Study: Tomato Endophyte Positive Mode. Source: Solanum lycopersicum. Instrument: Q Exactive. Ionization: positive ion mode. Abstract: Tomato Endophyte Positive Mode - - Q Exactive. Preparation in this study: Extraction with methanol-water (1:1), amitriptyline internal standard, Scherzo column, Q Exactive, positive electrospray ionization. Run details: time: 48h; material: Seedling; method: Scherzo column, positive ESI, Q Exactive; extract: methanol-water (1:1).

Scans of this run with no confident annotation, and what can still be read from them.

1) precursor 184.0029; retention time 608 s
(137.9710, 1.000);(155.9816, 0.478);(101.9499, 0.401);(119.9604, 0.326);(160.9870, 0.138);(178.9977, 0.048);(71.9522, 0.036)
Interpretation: Likely inorganic or metal-containing ion. (p = 0.80)

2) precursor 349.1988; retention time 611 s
(349.1989, 1.000) <C18H30NaO5+ (precursor)>;(303.1578, 0.117) <C16H24NaO4+ (C2H6O lost)>;(331.1898, 0.114);(137.0596, 0.078) <C8H9O2+>;(107.0854, 0.063) <C8H11+>;(81.0700, 0.061) <C6H9+>;(145.1012, 0.053) <C11H13+>;(91.0542, 0.050) <C7H7+>;(79.0545, 0.045) <C6H7+>;(119.0854, 0.045) <C9H11+>;(93.0699, 0.044) <C7H9+>;(105.0699, 0.041) <C8H9+>;(109.0649, 0.040) <C7H9O+>;(123.0804, 0.037) <C8H11O+>;(95.0854, 0.035) <C7H11+>;(257.1902, 0.033) <C18H25O+ (H5NaO4 lost)>;(257.1529, 0.033) <C17H21O2+ (CH9NaO3 lost)>;(131.0855, 0.032) <C10H11+>;(275.1998, 0.031) <C18H27O2+ (H3NaO3 lost)>;(179.1431, 0.029) <C12H19O+>;(147.1167, 0.028) <C11H15+>;(159.1164, 0.027) <C12H15+>;(285.1487, 0.026);(280.1284, 0.026);(149.0960, 0.025) <C10H13O+>;(109.1009, 0.024) <C8H13+>;(151.0755, 0.023) <C9H11O2+>;(133.1014, 0.023) <C10H13+>
Interpretation: Tentative composition C18H30NaO5+. This scan alone may not settle the call. (p = 0.67)

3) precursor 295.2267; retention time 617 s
(277.2141, 1.000);(295.2261, 0.844) <C18H31O3+ (precursor)>;(95.0855, 0.694) <C7H11+>;(81.0700, 0.650) <C6H9+>;(93.0699, 0.610) <C7H9+>;(107.0855, 0.550) <C8H11+>;(123.0804, 0.470) <C8H11O+>;(79.0544, 0.438) <C6H7+>;(109.1012, 0.338) <C8H13+>;(137.0961, 0.328) <C9H13O+>;(139.1117, 0.298) <C9H15O+>;(105.0699, 0.286) <C8H9+>;(97.1012, 0.286) <C7H13+>;(121.1010, 0.281);(119.0855, 0.266) <C9H11+>;(91.0542, 0.256) <C7H7+>;(135.1167, 0.243) <C10H15+>;(95.0491, 0.224) <C6H7O+>;(249.2213, 0.224) <C17H29O+ (CH2O2 lost)>;(83.0856, 0.217) <C6H11+>;(73.0286, 0.197) <C3H5O2+>;(125.0962, 0.195) <C8H13O+>;(133.1012, 0.195) <C10H13+>;(83.0493, 0.180) <C5H7O+>;(147.1171, 0.170) <C11H15+>;(97.0285, 0.159) <C5H5O2+>;(108.0888, 0.157);(151.1121, 0.156) <C10H15O+>
Interpretation: Ion formula C18H31O3+; adduct and structure open. (p = 1.00)

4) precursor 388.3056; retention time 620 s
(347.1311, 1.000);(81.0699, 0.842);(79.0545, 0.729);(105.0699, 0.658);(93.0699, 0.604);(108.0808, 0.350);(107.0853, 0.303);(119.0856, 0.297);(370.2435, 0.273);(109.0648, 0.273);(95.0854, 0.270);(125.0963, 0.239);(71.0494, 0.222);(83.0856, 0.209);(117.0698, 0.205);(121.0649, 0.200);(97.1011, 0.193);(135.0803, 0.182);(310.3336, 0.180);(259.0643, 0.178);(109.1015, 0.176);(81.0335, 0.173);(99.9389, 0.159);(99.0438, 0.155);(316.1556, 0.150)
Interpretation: Small ions: 135.0803 C9H11O+, 125.0963 C8H13O+, 121.0649 C8H9O+, 119.0856 C9H11+, 117.0698 C9H9+, 109.1015 C8H13+, 109.0648 C7H9O+, 108.0808 C7H10N+, 107.0853 C8H11+, 105.0699 C8H9+, 97.1011 C7H13+, 95.0854 C7H11+, 93.0699 C7H9+, 83.0856 C6H11+, 81.0699 C6H9+, 81.0335 C5H5O+, 79.0545 C6H7+, 71.0494 C4H7O+.

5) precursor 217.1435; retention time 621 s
(121.1012, 1.000);(199.1481, 0.918);(125.0961, 0.877) <C8H13O+ (C3H8O3 lost)>;(105.0699, 0.819) <C8H9+>;(97.1011, 0.798) <C7H13+>;(107.0855, 0.762) <C8H11+>;(95.0492, 0.748) <C6H7O+>;(119.0855, 0.743) <C9H11+ (C2H10O4 lost)>;(133.1012, 0.624) <C10H13+ (CH8O4 lost)>;(157.1014, 0.592);(131.0855, 0.549) <C10H11+ (CH10O4 lost)>;(93.0699, 0.545) <C7H9+>;(91.0543, 0.529) <C7H7+>;(117.0698, 0.493) <C9H9+>;(95.0855, 0.488) <C7H11+>;(83.0856, 0.397) <C6H11+>;(143.0854, 0.359);(161.0963, 0.339);(81.0701, 0.332) <C6H9+>;(79.0544, 0.326) <C6H7+>;(135.0807, 0.299) <C9H11O+ (C2H10O3 lost)>;(109.1013, 0.266) <C8H13+>;(159.1165, 0.223);(153.0909, 0.223) <C9H13O2+ (C2H8O2 lost)>;(173.1326, 0.215);(109.0650, 0.213) <C7H9O+>;(147.0802, 0.207) <C10H11O+ (CH10O3 lost)>;(145.1014, 0.190) <C11H13+ (H8O4 lost)>
Interpretation: Likely formula C11H20O4 ([M+H]+, ion C11H21O4+). (p = 0.84)

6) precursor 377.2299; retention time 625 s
(377.2314, 1.000) <C20H34NaO5+ (precursor)>;(135.0804, 0.821) <C9H11O+>;(117.0698, 0.370) <C9H9+>;(240.2686, 0.270);(136.0837, 0.128);(241.2718, 0.111);(331.1885, 0.089) <C18H28NaO4+ (C2H6O lost)>;(93.0699, 0.088) <C7H9+>;(242.2840, 0.084);(118.0733, 0.055);(115.0542, 0.051) <C9H7+>;(95.0857, 0.045) <C7H11+>;(291.1582, 0.041);(91.0543, 0.037) <C7H7+>;(127.0393, 0.037) <C6H7O3+>;(81.0701, 0.036) <C6H9+>;(81.0338, 0.035) <C5H5O+>;(119.0858, 0.033) <C9H11+>;(155.0106, 0.031);(111.1171, 0.030);(179.1432, 0.030);(183.0423, 0.028)
Interpretation: Tentative composition C20H34NaO5+. This ion alone may not settle the call. (p = 0.69)

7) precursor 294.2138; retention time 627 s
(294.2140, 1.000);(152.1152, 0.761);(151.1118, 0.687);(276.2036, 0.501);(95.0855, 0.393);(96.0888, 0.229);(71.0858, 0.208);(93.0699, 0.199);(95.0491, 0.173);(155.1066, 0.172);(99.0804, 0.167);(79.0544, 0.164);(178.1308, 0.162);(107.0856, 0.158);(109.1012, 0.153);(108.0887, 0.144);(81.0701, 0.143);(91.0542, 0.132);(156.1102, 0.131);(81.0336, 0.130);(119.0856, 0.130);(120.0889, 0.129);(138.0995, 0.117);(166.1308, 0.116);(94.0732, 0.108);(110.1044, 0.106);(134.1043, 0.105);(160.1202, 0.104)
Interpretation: Ion formula C18H29O3+; adduct and structure open. What was isolated is the M+1 isotope of that ion. (p = 0.98)

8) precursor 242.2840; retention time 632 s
(242.2842, 1.000) <C16H36N+ (precursor)>;(71.0858, 0.225) <C5H11+>;(85.1012, 0.160) <C6H13+>
Interpretation: Ion formula C16H36N+; adduct and structure open. (p = 1.00)

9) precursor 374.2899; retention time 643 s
(167.1431, 1.000) <C11H19O+>;(93.0699, 0.956) <C7H9+>;(173.1173, 0.941) <C9H17O3+>;(121.1011, 0.914);(275.2001, 0.887) <C18H27O2+ (C2H13NO3 lost)>;(107.0855, 0.821) <C8H11+>;(79.0544, 0.773) <C6H7+>;(81.0700, 0.681) <C6H9+>;(109.1012, 0.583) <C8H13+>;(85.0648, 0.484) <C5H9O+>;(95.0855, 0.471) <C7H11+>;(97.1012, 0.461) <C7H13+>;(125.0961, 0.456) <C8H13O+>;(189.1119, 0.432) <C9H17O4+>;(119.0855, 0.304) <C9H11+>;(155.1065, 0.295) <C9H15O2+>;(105.0700, 0.290) <C8H9+>;(91.0541, 0.244) <C7H7+>;(123.1168, 0.242) <C9H15+>;(133.1010, 0.236) <C10H13+>;(83.0856, 0.236) <C6H11+>;(149.0962, 0.159) <C10H13O+>;(147.1167, 0.154) <C11H15+>;(127.0388, 0.141) <C6H7O3+>;(145.1013, 0.130) <C11H13+>;(257.1897, 0.122) <C18H25O+>;(139.1117, 0.116) <C9H15O+>;(97.0648, 0.114) <C6H9O+>
Interpretation: Likely formula C20H36O5 ([M+NH4]+, ion C20H40NO5+). (p = 0.86)

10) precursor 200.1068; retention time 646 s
(200.1070, 1.000) <C13H14NO+ (precursor)>;(109.0522, 0.359) <C6H7NO+•>;(108.0443, 0.122) <C6H6NO+ (C7H8 lost)>;(106.0651, 0.113) <C7H8N+ (C6H6O lost)>;(148.9772, 0.046);(107.0729, 0.042) <C7H9N+•>;(185.0835, 0.017);(130.9664, 0.017);(146.9609, 0.012);(128.9507, 0.012)
Interpretation: Tentatively 3-(4-methylanilino)phenol, Cc1ccc(Nc2cccc(O)c2)cc1 or a related isomer (C13H13NO, [M+H]+). Likely class: Benzene and substituted derivatives. (p = 0.50)

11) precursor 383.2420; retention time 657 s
(137.0597, 1.000) <C8H9O2+>;(277.1793, 0.508) <C17H25O3+>;(295.1898, 0.420) <C17H27O4+ (C4H8O2 lost)>;(111.0440, 0.175) <C6H7O2+>;(109.1013, 0.173) <C8H13+>;(81.0701, 0.160) <C6H9+>;(383.2406, 0.148) <C21H35O6+ (precursor)>;(249.1844, 0.130) <C16H25O2+>;(231.1748, 0.114) <C16H23O+>;(173.1176, 0.101) <C9H17O3+>;(95.0856, 0.097) <C7H11+>;(147.1167, 0.082) <C11H15+>;(109.0650, 0.081) <C7H9O+>;(203.1799, 0.077) <C15H23+>;(161.0961, 0.077) <C11H13O+>;(119.0854, 0.073) <C9H11+>;(175.1120, 0.072) <C12H15O+>;(174.1208, 0.065);(125.0598, 0.064) <C7H9O2+>;(107.0853, 0.063) <C8H11+>;(110.1046, 0.062);(133.1013, 0.062) <C10H13+>;(93.0700, 0.060) <C7H9+>;(351.2177, 0.060) <C20H31O5+ (CH4O lost)>;(149.0963, 0.058) <C10H13O+>;(121.1012, 0.051);(135.1169, 0.051) <C10H15+>;(79.0544, 0.049) <C6H7+>
Interpretation: Likely formula C21H34O6 ([M+H]+, ion C21H35O6+). (p = 0.81)

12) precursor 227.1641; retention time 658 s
(71.0495, 1.000) <C4H7O+>;(107.0855, 0.915) <C8H11+>;(121.1012, 0.819);(149.0962, 0.692) <C10H13O+ (C3H10O2 lost)>;(93.0699, 0.586) <C7H9+>;(79.0544, 0.548) <C6H7+>;(131.0856, 0.490) <C10H11+ (C3H12O3 lost)>;(105.0700, 0.169) <C8H9+>;(91.0543, 0.154) <C7H7+>;(81.0700, 0.141) <C6H9+>;(95.0855, 0.113) <C7H11+>;(123.0803, 0.055) <C8H11O+>;(119.0855, 0.054) <C9H11+>;(85.0649, 0.053) <C5H9O+>;(83.0492, 0.044) <C5H7O+>;(97.0648, 0.041) <C6H9O+>;(135.1168, 0.033)
Interpretation: Likely formula C13H22O3 ([M+H]+, ion C13H23O3+). (p = 0.86)

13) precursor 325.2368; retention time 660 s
(81.0700, 1.000) <C6H9+>;(233.1900, 0.957) <C16H25O+ (C3H8O3 lost)>;(95.0855, 0.868) <C7H11+>;(215.1797, 0.850) <C16H23+>;(135.1168, 0.844) <C10H15+>;(93.0699, 0.842) <C7H9+>;(121.1012, 0.760);(79.0544, 0.589) <C6H7+>;(109.1012, 0.547) <C8H13+>;(107.0855, 0.534) <C8H11+>;(149.1325, 0.417) <C11H17+>;(123.1168, 0.392) <C9H15+>;(159.1169, 0.382) <C12H15+>;(131.0856, 0.359) <C10H11+>;(133.1012, 0.348) <C10H13+>;(145.1012, 0.298) <C11H13+>;(91.0542, 0.288) <C7H7+>;(173.1325, 0.270) <C13H17+>;(325.2380, 0.250) <C19H33O4+ (precursor)>;(105.0699, 0.247) <C8H9+>;(119.0856, 0.242) <C9H11+>;(147.1168, 0.223) <C11H15+>;(205.1954, 0.172) <C15H25+>;(307.2263, 0.168) <C19H31O3+ (H2O lost)>;(117.0698, 0.151) <C9H9+>;(99.0805, 0.116) <C6H11O+>;(137.1326, 0.098) <C10H17+>;(251.2009, 0.094) <C16H27O2+ (C3H6O2 lost)>
Interpretation: Probably MG 16:3, C19H32O4, as [M+H]+. (p = 0.88)

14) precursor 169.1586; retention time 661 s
(81.0700, 1.000) <C6H9+ (C5H12O lost)>;(85.0649, 0.703) <C5H9O+ (C6H12 lost)>;(123.1167, 0.169) <C9H15+ (C2H6O lost)>;(79.0543, 0.070) <C6H7+ (C5H14O lost)>;(95.0855, 0.062) <C7H11+ (C4H10O lost)>;(154.0777, 0.049);(141.0699, 0.042)
Interpretation: Likely formula C11H20O ([M+H]+, ion C11H21O+). (p = 0.81)

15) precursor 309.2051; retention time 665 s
(291.1950, 1.000) <C18H27O3+ (H2O lost)>;(97.0648, 0.528) <C6H9O+>;(111.0440, 0.489) <C6H7O2+>;(93.0699, 0.454) <C7H9+>;(121.1011, 0.436);(81.0700, 0.424) <C6H9+>;(309.2053, 0.419) <C18H29O4+ (precursor)>;(139.1117, 0.347) <C9H15O+>;(95.0855, 0.296) <C7H11+>;(273.1845, 0.291) <C18H25O2+ (2 H2O lost)>;(79.0544, 0.282) <C6H7+>;(95.0491, 0.268) <C6H7O+>;(107.0855, 0.255) <C8H11+>;(83.0492, 0.250) <C5H7O+>;(109.1012, 0.239) <C8H13+>;(97.1011, 0.198) <C7H13+>;(137.0960, 0.196) <C9H13O+>;(263.2002, 0.189) <C17H27O2+ (CH2O2 lost)>;(203.1272, 0.187) <C10H19O4+>;(91.0542, 0.184) <C7H7+>;(105.0698, 0.173) <C8H9+>;(125.0961, 0.172) <C8H13O+>;(119.0855, 0.170) <C9H11+>;(149.0961, 0.170) <C10H13O+>;(133.1011, 0.155) <C10H13+>;(167.1430, 0.137) <C11H19O+>;(161.0960, 0.134) <C11H13O+>;(145.1012, 0.124) <C11H13+>
Interpretation: Tentatively the lipid FA 18:4;O2 (C18H28O4, [M+H]+). (p = 0.55)
